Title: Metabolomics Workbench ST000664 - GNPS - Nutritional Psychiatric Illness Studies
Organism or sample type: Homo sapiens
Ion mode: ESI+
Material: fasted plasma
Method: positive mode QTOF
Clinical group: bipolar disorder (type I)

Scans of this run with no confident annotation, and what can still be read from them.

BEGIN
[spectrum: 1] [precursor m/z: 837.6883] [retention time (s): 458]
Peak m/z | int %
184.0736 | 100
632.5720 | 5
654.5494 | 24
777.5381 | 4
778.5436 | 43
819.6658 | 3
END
Likely the lipid SM 44:4;O2 (C49H93N2O6P, [M+H]+). Estimated probability 0.79.
Peak assignments: 184.0736 C5H15NO4P+; 632.5720 C37H79NO4P+

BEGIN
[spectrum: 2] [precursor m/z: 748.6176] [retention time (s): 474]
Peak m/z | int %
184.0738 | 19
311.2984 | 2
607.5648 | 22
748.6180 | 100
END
Likely formula C42H86NO7P ([M+H]+, ion C42H87NO7P+). Likely class: Glycerophospholipids. Estimated probability 0.87.
Peak assignments: 184.0738 C5H15NO4P+; 607.5648 C39H75O4+; 748.6180 precursor

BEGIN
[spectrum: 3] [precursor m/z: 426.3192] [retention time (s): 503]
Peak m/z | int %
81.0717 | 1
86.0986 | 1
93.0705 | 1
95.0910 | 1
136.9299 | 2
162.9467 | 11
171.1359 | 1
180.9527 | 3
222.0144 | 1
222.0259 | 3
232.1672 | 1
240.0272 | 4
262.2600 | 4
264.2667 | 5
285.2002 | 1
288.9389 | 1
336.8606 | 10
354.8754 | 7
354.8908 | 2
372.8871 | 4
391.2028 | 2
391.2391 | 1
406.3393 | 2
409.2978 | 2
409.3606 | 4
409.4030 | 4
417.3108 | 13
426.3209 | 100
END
Neutral losses: C6H10O5 to 264.2667. By mass alone: 93.0705 C7H9+. No confident formula. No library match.

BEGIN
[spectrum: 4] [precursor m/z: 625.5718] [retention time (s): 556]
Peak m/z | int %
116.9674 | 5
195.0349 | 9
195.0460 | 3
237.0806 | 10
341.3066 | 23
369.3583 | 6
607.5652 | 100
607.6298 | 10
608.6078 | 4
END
Best ion formula, uncertain: C39H77O5+.
Peak assignments: 341.3066 C21H41O3+; 607.5652 C39H75O4+ loss of H2O

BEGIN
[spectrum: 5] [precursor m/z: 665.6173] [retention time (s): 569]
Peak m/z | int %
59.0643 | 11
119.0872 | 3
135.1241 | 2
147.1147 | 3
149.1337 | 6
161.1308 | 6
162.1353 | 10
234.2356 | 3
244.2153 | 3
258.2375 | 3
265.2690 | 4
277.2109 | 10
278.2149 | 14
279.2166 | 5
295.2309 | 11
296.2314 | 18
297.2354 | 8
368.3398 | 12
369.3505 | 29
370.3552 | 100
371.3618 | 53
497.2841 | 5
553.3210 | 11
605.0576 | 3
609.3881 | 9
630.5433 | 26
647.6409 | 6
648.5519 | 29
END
Best ion formula, uncertain: C44H82NaO2+. This ion alone may not settle the call.

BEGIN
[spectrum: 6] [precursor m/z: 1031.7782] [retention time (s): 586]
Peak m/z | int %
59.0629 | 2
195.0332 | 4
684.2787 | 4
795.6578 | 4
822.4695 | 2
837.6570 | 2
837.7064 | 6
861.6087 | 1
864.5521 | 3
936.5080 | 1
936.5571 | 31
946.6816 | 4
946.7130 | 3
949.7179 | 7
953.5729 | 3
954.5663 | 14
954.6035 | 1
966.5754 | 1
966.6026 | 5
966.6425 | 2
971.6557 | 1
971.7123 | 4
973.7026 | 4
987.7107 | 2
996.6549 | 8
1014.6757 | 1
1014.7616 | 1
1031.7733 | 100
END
Best ion formula, uncertain: C67H103N2O6+. This ion alone may not settle the call.

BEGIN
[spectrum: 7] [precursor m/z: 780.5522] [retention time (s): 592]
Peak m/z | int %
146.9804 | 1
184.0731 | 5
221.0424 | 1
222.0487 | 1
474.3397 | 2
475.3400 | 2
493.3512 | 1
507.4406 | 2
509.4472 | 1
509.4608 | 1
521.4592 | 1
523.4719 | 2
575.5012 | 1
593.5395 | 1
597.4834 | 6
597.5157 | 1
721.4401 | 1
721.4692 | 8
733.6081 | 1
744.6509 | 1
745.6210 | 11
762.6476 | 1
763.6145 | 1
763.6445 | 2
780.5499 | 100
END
Best ion formula, uncertain: C42H80NNaO8P+. This spectrum alone may not be enough to confirm it.

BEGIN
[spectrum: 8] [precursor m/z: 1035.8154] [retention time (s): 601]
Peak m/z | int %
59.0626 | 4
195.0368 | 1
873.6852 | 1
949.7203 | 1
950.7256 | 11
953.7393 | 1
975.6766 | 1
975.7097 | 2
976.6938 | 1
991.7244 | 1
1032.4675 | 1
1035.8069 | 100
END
Best ion formula, uncertain: C67H107N2O6+. This ion alone may not settle the call. Estimated probability 0.59.
Peak assignments: 950.7256 C62H96NO6+ loss of C5H11N; 1035.8069 precursor

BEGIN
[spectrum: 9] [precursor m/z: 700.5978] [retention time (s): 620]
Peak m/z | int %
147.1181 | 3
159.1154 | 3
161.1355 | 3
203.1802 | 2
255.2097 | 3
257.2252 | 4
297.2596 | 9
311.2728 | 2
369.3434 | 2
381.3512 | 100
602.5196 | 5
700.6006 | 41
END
Tentatively CCC=CCC=CCC=CCC=CCC=CCCCC(=O)OC1CCC2(C)C(=CCC3C2CCC2(C)C(C(C)C=CC(C)C(C)C)CCC32)C1 or a related isomer (C48H74O2, [M+NH4]+). Likely class: Steroids and steroid derivatives. Estimated probability 0.60.
Peak assignments: 297.2596 C22H33+; 381.3512 C28H45+; 700.6006 precursor
Structure candidates for C48H74O2 [M+NH4]+, most likely first: 0.60 CCC=CCC=CCC=CCC=CCC=CCCCC(=O)OC1CCC2(C)C(=CCC3C2CCC2(C)C(C(C)C=CC(C)C(C)C)CCC32)C1; 0.40 something else

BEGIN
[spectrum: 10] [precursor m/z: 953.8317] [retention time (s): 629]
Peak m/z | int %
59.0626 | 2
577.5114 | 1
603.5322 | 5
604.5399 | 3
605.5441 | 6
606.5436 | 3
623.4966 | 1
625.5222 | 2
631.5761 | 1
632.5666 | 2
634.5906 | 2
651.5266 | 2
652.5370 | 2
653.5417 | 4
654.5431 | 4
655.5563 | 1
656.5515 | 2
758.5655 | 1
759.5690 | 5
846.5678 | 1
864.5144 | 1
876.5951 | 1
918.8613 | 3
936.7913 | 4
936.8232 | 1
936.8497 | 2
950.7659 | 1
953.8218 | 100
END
Best ion formula, uncertain: C60H109N2O6+. This ion alone may not settle the call. Estimated probability 0.87.
Peak assignments: 606.5436 C38H72NO4+; 623.4966 C36H67N2O6+; 625.5222 C41H69O4+; 631.5761 C40H75N2O3+; 632.5666 C40H74NO4+; 634.5906 C44H76NO+; 651.5266 C38H71N2O6+; 653.5417 C38H73N2O6+; 654.5431 C42H72NO4+; 953.8218 precursor

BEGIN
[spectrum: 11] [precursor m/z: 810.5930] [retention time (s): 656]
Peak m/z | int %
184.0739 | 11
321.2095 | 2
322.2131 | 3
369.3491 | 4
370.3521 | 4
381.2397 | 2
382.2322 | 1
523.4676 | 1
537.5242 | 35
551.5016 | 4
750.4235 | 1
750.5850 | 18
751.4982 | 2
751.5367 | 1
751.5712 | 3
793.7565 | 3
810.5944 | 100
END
Best ion formula, uncertain: C46H85NO8P+. This scan alone may not settle the call. Estimated probability 0.57.
Peak assignments: 184.0739 C5H15NO4P+; 322.2131 C15H33NO4P+; 369.3491 C27H45+; 381.2397 C18H38O6P+; 537.5242 C35H69O3+; 551.5016 C35H67O4+; 751.5712 C44H80O7P+ loss of C2H5NO; 810.5944 precursor

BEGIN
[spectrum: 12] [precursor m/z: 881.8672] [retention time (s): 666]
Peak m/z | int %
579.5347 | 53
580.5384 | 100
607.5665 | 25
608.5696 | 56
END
Best ion formula, uncertain: C55H113N2O5+. This ion alone may not settle the call. Estimated probability 0.67.

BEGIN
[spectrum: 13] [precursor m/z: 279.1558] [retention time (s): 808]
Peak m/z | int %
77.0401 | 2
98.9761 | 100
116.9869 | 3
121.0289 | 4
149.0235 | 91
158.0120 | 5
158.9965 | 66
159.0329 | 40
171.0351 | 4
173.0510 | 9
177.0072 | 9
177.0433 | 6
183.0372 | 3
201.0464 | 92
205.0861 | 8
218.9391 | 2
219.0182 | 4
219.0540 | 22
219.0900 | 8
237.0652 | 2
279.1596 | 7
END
Likely calcium adduct ion: CaC10H27N2O4+. Estimated probability 0.73.

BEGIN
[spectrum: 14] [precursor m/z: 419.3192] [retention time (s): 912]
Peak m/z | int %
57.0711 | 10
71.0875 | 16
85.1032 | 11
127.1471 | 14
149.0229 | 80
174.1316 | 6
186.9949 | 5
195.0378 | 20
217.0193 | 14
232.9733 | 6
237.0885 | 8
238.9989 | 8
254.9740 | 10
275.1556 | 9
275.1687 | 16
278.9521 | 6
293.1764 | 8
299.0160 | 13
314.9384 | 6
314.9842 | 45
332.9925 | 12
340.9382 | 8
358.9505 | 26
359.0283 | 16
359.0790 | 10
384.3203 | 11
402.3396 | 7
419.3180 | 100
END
Best ion formula, uncertain: C26H43O4+. This scan alone may not settle the call.

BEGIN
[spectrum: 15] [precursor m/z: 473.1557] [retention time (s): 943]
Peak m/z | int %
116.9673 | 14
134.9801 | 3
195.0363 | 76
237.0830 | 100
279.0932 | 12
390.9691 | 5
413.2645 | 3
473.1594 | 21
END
The ion at 237.0830 would be the monomer if this is a proton-bound dimer. Tentative formulas, best first: C23H25N2O9+ 0.12. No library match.

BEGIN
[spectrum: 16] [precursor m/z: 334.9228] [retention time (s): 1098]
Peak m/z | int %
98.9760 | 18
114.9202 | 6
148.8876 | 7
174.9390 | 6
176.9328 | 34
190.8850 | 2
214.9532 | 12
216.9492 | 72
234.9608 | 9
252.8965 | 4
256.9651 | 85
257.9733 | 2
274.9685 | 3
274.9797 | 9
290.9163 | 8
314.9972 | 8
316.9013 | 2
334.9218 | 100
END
Reads as inorganic or metal-containing ion. Estimated probability 0.80.
